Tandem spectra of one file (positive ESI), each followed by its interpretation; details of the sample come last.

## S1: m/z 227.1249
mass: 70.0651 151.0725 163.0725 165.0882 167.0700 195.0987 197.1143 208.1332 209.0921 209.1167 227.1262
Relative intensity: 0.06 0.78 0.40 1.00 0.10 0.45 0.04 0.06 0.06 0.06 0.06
Ion formula probably C10H20NaO4+. The call may need more than this one scan. Elutes at 0.5 min.
Annotated peaks: 227.1262 C10H20NaO4+ (precursor) | 197.1143 C9H18NaO3+ (CH2O lost) | 195.0987 C9H16NaO3+ (CH4O lost) | 165.0882 C8H14NaO2+ (C2H6O2 lost) | 151.0725 C7H12NaO2+ (C3H8O2 lost)

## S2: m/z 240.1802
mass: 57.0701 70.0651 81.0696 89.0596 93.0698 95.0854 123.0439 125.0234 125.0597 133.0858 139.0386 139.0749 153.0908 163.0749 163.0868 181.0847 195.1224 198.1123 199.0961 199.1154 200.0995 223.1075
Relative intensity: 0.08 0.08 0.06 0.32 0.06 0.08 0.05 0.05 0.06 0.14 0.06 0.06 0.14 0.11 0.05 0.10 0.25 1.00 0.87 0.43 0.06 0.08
Ion formula probably C10H26NO5+. A better scan would help confirm this. Much of the strong signal is not assigned to this ion. Elutes at 0.5 min.

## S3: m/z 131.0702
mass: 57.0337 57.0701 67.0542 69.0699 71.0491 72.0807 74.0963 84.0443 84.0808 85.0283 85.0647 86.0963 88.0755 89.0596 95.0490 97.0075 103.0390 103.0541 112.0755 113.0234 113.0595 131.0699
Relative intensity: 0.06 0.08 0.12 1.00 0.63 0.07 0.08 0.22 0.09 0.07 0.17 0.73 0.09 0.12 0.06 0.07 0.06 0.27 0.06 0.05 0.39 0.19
Losses from the precursor: H2O to 113.0595, CH2O2 to 85.0647, C2H4O2 to 71.0491, CH2O2 + H2O to 67.0542. Small ions: 113.0595 C6H9O2+, 103.0390 C4H7O3+, 89.0596 C4H9O2+, 85.0647 C5H9O+, 85.0283 C4H5O2+, 84.0443 C4H6NO+, 71.0491 C4H7O+, 69.0699 C5H9+, 67.0542 C5H7+, 57.0701 C4H9+, 57.0337 C3H5O+. Possible markers: 84.0443 (glutamate or glutamine fragment). Elutes at 0.5 min.

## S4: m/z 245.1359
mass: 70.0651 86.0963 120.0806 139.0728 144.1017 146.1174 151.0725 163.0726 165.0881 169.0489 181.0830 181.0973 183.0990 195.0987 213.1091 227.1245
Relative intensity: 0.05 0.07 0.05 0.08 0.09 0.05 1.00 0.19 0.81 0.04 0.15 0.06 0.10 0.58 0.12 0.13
Losses from the precursor: H2O to 227.1245, CH4O to 213.1091. Small ions: 120.0806 C8H10N+, 86.0963 C5H12N+. Elutes at 0.5 min.

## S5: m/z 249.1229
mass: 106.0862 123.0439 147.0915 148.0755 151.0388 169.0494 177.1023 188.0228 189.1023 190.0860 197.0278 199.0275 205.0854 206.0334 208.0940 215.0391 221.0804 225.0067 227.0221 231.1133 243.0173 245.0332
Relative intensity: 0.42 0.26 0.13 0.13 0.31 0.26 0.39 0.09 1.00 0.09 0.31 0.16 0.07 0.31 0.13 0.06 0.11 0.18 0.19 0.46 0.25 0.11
Ion formula probably C13H17N2O3+. Elutes at 0.5 min.
Annotated peaks: 231.1133 C13H15N2O2+ (H2O lost) | 205.0854 C12H13O3+ (CH4N2 lost) | 190.0860 C11H12NO2+ (C2H5NO lost) | 189.1023 C11H13N2O+ (C2H4O2 lost) | 177.1023 C10H13N2O+ (C3H4O2 lost) | 151.0388 C8H7O3+ (C5H10N2 lost) | 148.0755 C9H10NO+ | 147.0915 C9H11N2+ | 123.0439 C7H7O2+ | 106.0862 C4H12NO2+
Possible structures for C13H16N2O3 [M+H]+ (probability): 0.14 Cyclic 3-hydroxymelatonin, COc1ccc2c(c1)C1(O)CCN(C(C)=O)C1N2 | 0.06 COc1ccc2c(c1)C1CCN(C(C)=O)C1(O)N2 | 0.06 2-Oxomelatonin, COc1ccc2c(c1)C(CCNC(C)=O)C(=O)N2 | 0.74 other

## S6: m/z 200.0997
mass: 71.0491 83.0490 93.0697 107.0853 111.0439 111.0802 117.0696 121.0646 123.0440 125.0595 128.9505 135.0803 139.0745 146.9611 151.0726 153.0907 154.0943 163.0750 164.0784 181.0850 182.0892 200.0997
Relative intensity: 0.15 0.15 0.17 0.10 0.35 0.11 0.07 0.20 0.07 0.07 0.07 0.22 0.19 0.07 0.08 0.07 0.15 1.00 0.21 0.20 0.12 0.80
Likely formula C10H14O4 ([M+H]+, ion C10H15O4+). The selected precursor is its M+1 isotope peak. Elutes at 0.5 min.

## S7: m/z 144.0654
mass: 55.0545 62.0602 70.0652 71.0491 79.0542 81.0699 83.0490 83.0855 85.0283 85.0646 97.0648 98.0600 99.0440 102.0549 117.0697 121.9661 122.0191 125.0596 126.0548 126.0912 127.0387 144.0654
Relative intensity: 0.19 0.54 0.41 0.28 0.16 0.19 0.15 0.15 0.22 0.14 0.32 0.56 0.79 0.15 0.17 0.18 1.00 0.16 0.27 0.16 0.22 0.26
Ion formula C6H10NO3+; adduct and structure open. Elutes at 0.6 min.
Annotated peaks: 144.0654 C6H10NO3+ (precursor) | 127.0387 C6H7O3+ (NH3 lost) | 126.0548 C6H8NO2+ (H2O lost) | 102.0549 C4H8NO2+ (C2H2O lost) | 99.0440 C5H7O2+ (CH3NO lost) | 98.0600 C5H8NO+ (CH2O2 lost) | 85.0646 C5H9O+ (CHNO2 lost) | 85.0283 C4H5O2+ (C2H5NO lost) | 83.0490 C5H7O+ (CH3NO2 lost) | 71.0491 C4H7O+ (C2H3NO2 lost) | 70.0652 C4H8N+ (C2H2O3 lost) | 62.0602 C2H8NO+ (C4H2O2 lost) | 55.0545 C4H7+ (C2H3NO3 lost)

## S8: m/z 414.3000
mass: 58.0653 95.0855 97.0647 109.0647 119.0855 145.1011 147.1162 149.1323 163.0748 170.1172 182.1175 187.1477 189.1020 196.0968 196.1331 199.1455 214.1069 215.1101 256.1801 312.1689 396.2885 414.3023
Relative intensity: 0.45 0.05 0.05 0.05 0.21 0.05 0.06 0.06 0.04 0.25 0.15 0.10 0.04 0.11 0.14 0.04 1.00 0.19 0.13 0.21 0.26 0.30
Likely formula C26H39NO3 ([M+H]+, ion C26H40NO3+). Elutes at 0.6 min.
Annotated peaks: 414.3023 C26H40NO3+ (precursor) | 396.2885 C26H38NO2+ (H2O lost) | 196.1331 C11H18NO2+ | 196.0968 C10H14NO3+ | 187.1477 C14H19+ | 182.1175 C10H16NO2+ | 170.1172 C9H16NO2+ | 163.0748 C10H11O2+ | 149.1323 C11H17+ | 147.1162 C11H15+ | 145.1011 C11H13+ | 119.0855 C9H11+ | 109.0647 C7H9O+ | 97.0647 C6H9O+ | 95.0855 C7H11+ | 58.0653 C3H8N+
Possible structures for C26H39NO3 [M+H]+ (probability): 0.08 CC=C(C)C1C=CC2CC(C)CC(C)C2C1C(O)=C1C(=O)C(C(C)CC)N(C)C1=O | 0.08 Trichobotrysin E, CC=C(C)C1C(C)=CC2CCCC(C)C2C1C(O)=C1C(=O)C(C(C)CC)N(C)C1=O | 0.84 other

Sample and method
Organism: Alternaria
Instrument: Q Exactive
Sample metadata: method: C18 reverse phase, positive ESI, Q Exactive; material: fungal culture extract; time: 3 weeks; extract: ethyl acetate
Data set: Chemical and Genetic Fungal Diversity
Tags: LCMS, ALTERNARIA
MassIVE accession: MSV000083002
